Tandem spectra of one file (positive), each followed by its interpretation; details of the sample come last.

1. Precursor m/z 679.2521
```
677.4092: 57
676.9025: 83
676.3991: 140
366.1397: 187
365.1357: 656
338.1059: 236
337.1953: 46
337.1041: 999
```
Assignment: Tentative composition C38H40NaO10+. This ion alone may not settle the call. (p = 0.56). Retention time: 4.5 min.

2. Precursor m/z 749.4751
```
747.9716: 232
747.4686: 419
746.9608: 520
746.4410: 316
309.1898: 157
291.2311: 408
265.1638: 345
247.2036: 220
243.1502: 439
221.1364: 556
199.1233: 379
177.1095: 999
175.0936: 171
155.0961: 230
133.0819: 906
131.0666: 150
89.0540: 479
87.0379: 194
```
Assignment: Tentative composition C42H70O9P+. Retention time: 4.6 min.

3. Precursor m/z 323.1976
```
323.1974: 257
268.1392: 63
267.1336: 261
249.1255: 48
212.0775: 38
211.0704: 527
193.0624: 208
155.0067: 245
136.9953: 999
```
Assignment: Tentative composition C15H32O5P+. This scan alone may not settle the call. Retention time: 4.4 min.

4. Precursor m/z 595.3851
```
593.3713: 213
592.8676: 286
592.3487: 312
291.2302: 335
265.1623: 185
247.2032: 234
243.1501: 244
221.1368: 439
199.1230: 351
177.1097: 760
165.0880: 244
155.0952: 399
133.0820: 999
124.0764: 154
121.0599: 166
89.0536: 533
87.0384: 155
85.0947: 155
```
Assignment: Tentative composition C31H56NaO9+. This scan alone may not settle the call. Retention time: 4.6 min.

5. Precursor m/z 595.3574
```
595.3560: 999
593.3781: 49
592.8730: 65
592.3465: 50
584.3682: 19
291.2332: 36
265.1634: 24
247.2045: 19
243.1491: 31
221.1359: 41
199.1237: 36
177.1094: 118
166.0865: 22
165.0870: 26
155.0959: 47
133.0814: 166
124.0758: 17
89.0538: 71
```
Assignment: Unknown. Retention time: 4.7 min.

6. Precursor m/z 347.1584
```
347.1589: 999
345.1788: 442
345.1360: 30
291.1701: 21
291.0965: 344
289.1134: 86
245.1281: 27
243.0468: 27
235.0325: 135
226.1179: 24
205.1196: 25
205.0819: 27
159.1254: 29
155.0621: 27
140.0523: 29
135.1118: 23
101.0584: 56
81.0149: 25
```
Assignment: Tentative composition C14H29NaO6P+. This scan alone may not settle the call. (p = 0.80). Retention time: 4.4 min.
Peaks:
m/z 347.1589 C14H29NaO6P+ (precursor)
m/z 291.0965 C10H21NaO6P+
m/z 289.1134 C11H23NaO5P+
m/z 235.0325 C6H13NaO6P+
m/z 101.0584 C5H9O2+

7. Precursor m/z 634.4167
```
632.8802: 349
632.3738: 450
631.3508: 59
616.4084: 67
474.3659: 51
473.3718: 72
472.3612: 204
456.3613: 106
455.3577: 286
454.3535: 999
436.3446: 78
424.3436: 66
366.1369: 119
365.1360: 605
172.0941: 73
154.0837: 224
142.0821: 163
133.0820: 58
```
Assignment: Neutral losses: C6H10O5 to 472.3612, C6H12O6 to 454.3535. Retention time: 4.5 min.

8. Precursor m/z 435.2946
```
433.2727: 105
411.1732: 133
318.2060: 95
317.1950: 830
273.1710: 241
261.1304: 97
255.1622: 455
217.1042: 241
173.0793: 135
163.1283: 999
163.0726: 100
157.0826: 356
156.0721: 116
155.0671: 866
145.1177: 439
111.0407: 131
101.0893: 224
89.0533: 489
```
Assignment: Tentative composition C22H43O8+. This scan alone may not settle the call. Much of the strong signal is not assigned to this ion. Retention time: 4.5 min.

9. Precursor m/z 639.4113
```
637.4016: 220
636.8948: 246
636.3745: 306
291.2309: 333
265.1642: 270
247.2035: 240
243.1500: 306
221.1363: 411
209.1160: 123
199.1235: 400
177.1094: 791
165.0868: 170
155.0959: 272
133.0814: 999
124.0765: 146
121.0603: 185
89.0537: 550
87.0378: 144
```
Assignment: Low-mass fragments fit 124.0765 C7H10NO+. Retention time: 4.6 min.

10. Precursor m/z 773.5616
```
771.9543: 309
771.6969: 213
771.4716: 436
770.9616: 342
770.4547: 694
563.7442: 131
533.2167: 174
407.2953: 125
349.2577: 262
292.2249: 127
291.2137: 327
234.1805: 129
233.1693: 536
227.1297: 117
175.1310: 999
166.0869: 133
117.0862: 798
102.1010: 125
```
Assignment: Tentative composition C39H81O14+. This scan alone may not settle the call. Much of the strong signal is not assigned to this ion. Retention time: 4.4 min.

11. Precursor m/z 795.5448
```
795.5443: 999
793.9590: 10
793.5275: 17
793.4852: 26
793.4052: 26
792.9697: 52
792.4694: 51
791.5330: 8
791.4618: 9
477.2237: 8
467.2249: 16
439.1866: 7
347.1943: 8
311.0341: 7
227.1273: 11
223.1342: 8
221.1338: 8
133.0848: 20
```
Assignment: The ion is C39H80NaO14+. This ion alone may not settle the call. Retention time: 4.4 min.

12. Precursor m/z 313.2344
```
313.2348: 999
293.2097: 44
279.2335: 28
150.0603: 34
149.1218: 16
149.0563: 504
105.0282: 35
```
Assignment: The ion is C18H33O4+. This scan alone may not settle the call. Retention time: 4.3 min.

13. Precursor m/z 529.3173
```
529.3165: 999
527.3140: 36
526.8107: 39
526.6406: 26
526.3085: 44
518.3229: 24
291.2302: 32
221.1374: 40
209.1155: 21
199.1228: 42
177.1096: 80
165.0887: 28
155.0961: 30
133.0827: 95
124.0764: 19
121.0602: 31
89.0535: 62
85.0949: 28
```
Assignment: Low-mass fragments fit 124.0764 C7H10NO+. Retention time: 4.7 min.

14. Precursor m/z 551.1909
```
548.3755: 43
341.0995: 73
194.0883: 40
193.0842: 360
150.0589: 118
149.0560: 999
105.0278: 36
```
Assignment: Formula candidates: C22H35N2O12S+ (score 0.10, explains 90%). Retention time: 4.5 min.

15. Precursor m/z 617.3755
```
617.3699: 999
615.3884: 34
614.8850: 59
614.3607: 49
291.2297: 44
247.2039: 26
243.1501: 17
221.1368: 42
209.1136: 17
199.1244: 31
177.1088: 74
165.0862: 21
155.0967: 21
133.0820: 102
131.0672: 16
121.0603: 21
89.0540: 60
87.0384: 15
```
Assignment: Tentative composition C28H57O14+. This scan alone may not settle the call. Retention time: 4.7 min.

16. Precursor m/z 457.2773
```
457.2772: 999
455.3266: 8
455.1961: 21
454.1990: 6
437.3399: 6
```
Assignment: Tentative composition C22H42NaO8+. This ion alone may not settle the call. Retention time: 4.5 min.

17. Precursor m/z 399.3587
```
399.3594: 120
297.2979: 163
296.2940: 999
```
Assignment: [M+H]+ of C23H46N2O3; probably pendecamaine, CCCCCCCCCCCCCCCC(=O)NCCC[N+](C)(C)CC(=O)[O-] or a near isomer. (p = 0.80). Retention time: 4.4 min.
Candidates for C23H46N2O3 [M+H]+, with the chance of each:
pendecamaine, CCCCCCCCCCCCCCCC(=O)NCCC[N+](C)(C)CC(=O)[O-] 0.80
not listed 0.20
Peaks:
m/z 399.3594 C23H47N2O3+ (precursor)
m/z 296.2940 C19H38NO+

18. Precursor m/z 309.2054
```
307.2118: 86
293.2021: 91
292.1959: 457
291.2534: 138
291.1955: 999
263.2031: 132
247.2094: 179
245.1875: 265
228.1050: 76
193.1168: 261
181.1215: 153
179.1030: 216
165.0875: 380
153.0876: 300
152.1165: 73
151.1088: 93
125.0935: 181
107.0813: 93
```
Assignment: Tentative composition C18H29O4+. Much of the strong signal is not assigned to this ion. Retention time: 4.4 min.

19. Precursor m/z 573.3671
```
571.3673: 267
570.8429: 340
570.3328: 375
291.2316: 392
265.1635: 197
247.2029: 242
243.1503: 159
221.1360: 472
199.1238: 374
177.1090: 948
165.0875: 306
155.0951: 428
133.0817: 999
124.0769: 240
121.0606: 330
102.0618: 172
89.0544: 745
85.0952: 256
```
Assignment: Tentative composition C30H53O10+. This scan alone may not settle the call. Retention time: 4.7 min.

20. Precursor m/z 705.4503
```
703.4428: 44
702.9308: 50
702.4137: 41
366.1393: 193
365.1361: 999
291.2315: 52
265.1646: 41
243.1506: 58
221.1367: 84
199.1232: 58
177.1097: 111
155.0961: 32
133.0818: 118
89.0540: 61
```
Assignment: Tentative composition C36H65O13+. (p = 0.54). Retention time: 4.6 min.
Candidates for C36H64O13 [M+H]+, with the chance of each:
CC(C)(C)CC(C)(C)c1ccc(OCCOCCOCCOCCOCCOCCOCCOCCOCCOCCOCC(=O)O)cc1 0.10
CCCCCCCCCc1ccc(OCCOCCOCCOCCOCCOCCOCCOCCOCCOCCOC(=O)O)cc1 (in silico) 0.08
not listed 0.82
Peaks:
m/z 365.1361 C22H21O5+
m/z 291.2315 C19H31O2+
m/z 265.1646 C12H25O6+
m/z 221.1367 C10H21O5+
m/z 177.1097 C8H17O4+

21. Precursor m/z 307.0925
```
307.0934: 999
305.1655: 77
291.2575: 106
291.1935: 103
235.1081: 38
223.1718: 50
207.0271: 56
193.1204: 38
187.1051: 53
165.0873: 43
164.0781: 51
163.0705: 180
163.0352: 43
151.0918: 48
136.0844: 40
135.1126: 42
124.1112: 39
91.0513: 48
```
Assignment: Tentative composition C17H16NaO4+. This scan alone may not settle the call. Retention time: 4.4 min.

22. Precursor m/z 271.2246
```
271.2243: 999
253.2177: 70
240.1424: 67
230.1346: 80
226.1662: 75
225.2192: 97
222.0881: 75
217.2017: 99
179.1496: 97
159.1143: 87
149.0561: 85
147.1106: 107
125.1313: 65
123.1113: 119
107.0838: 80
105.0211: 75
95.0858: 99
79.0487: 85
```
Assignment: The ion is C16H31O3+. This scan alone may not settle the call. Retention time: 4.5 min.

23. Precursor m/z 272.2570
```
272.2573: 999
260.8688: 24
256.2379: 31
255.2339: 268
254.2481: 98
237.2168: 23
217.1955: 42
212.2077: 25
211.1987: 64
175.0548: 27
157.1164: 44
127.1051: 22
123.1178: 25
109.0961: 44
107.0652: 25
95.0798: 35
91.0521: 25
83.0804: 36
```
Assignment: Likely formula C16H33NO2 ([M+H]+, ion C16H34NO2+). Retention time: 4.5 min.

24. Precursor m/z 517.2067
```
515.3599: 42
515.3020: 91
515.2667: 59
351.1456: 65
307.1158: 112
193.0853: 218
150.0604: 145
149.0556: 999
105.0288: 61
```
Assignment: Tentative composition C27H33O10+. This ion alone may not settle the call. Much of the strong signal is not assigned to this ion. Retention time: 4.4 min.

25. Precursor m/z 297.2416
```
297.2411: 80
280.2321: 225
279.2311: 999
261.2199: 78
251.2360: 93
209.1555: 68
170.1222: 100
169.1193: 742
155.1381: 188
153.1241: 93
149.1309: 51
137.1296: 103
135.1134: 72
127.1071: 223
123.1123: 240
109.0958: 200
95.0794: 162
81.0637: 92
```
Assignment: The ion is C18H33O3+. This scan alone may not settle the call. Much of the strong signal is not assigned to this ion. Retention time: 4.7 min.

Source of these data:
Species: Homo sapiens
Mass spectrometer: maXis
This injection: material: skin; clinical group: healthy
Data set: DrugMetabolism
